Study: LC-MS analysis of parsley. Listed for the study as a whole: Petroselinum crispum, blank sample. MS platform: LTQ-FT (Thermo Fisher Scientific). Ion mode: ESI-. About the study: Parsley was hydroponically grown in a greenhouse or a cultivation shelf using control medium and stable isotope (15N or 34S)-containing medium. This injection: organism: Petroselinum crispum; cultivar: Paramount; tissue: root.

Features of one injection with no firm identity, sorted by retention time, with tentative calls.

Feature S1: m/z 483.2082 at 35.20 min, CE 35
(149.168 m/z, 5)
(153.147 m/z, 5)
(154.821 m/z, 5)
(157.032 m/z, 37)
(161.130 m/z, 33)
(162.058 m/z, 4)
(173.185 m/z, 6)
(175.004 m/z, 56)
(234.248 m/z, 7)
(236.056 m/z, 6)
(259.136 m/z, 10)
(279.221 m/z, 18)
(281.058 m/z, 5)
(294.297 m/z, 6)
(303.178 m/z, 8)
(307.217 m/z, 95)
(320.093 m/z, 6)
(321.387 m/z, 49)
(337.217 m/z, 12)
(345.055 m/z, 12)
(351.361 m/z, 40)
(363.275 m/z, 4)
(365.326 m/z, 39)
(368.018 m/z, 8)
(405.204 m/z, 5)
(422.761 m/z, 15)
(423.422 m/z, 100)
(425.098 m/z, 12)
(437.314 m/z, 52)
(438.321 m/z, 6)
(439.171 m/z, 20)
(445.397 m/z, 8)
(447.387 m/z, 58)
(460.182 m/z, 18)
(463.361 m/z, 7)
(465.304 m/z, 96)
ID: Ion formula C20H35O13-; adduct and structure open. A better scan would help confirm this. Much of the strong signal is not assigned to this ion.

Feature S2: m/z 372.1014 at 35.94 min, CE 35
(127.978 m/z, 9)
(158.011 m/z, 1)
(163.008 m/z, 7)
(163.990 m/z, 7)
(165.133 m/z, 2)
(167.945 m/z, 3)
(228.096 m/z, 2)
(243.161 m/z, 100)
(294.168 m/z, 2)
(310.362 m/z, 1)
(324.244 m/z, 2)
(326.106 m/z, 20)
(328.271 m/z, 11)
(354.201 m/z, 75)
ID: Ion formula probably C16H19O10-. What was isolated is the M+1 isotope of that ion.

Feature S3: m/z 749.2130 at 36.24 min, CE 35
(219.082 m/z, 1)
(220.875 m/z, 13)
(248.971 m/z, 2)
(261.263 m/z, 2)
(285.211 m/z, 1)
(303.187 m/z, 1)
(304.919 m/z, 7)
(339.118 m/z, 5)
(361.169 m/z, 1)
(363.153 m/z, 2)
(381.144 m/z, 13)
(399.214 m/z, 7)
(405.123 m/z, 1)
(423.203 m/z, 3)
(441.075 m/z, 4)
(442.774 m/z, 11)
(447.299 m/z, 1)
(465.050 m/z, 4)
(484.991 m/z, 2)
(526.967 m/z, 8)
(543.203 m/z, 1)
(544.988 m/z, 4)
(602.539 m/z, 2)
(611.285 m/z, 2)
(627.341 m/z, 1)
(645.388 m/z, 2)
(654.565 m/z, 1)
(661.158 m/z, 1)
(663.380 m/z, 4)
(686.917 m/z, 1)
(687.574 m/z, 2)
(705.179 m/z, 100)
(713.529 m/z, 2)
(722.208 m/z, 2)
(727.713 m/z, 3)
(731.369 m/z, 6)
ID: Ranked ion formulas (unconfirmed): C25H42N4O20P- (score 0.54, explains 57%). The first would be C25H43N4O20P as [M-H]-. Assuming C25H42N4O20P-: peaks explained: 705.179 C24H38N2O20P-, 381.144 C14H26N2O8P-, 339.118 C8H24N2O10P-, 304.919 C4H2O14P-.

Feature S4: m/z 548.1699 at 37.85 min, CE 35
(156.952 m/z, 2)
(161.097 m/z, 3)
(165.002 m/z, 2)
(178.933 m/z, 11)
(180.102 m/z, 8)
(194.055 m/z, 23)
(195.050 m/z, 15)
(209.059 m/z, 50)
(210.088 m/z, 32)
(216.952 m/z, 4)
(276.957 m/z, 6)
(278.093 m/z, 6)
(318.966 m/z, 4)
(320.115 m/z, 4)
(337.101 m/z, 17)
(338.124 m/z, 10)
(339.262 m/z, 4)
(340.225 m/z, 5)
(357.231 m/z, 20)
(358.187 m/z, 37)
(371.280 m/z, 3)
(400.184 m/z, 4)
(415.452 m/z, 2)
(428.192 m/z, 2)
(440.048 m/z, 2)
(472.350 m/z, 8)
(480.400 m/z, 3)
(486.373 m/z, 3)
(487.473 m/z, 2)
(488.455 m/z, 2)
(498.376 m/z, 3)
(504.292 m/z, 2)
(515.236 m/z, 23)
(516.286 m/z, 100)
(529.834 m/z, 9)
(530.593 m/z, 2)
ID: Ion formula C23H31O15-; adduct and structure open. What was isolated is the M+1 isotope of that ion.

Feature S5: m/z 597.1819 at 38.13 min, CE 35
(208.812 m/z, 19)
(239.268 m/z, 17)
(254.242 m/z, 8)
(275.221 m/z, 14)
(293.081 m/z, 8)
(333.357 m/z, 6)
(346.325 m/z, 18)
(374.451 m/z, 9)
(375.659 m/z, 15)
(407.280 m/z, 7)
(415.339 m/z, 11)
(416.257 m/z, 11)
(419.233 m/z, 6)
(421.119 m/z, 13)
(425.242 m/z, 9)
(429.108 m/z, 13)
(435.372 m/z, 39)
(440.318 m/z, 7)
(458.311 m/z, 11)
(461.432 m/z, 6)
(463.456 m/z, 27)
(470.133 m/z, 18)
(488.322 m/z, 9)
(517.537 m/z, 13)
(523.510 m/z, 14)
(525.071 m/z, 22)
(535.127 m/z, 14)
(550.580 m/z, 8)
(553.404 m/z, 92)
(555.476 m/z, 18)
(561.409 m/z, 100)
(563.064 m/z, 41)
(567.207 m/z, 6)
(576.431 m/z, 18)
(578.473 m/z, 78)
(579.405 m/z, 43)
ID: Ion formula probably C27H33O15-. Much of the strong signal is not assigned to this ion.

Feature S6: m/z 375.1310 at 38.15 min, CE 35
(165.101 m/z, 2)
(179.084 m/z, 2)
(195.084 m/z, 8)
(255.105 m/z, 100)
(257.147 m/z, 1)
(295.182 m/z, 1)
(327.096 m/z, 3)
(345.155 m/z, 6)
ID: Ion formula probably C16H23O10-. May be an in-source fragment. Much of the strong signal is not assigned to this ion.

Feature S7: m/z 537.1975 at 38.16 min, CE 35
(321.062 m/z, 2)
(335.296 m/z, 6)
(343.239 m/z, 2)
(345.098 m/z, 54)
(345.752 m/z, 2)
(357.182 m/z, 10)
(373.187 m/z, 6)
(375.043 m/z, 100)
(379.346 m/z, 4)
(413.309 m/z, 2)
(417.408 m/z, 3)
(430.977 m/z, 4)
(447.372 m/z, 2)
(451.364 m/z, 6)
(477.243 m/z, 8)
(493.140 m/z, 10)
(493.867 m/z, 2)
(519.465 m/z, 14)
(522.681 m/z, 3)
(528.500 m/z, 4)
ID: Ion formula probably C26H33O12-. Another ion of the same compound would help confirm this. Much of the strong signal is not assigned to this ion.

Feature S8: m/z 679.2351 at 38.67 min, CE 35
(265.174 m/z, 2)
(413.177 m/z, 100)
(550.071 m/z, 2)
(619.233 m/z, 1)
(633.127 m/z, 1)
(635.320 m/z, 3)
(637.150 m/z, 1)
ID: Ranked ion formulas (unconfirmed): C23H43N4O17S- (score 0.36, explains 79%).
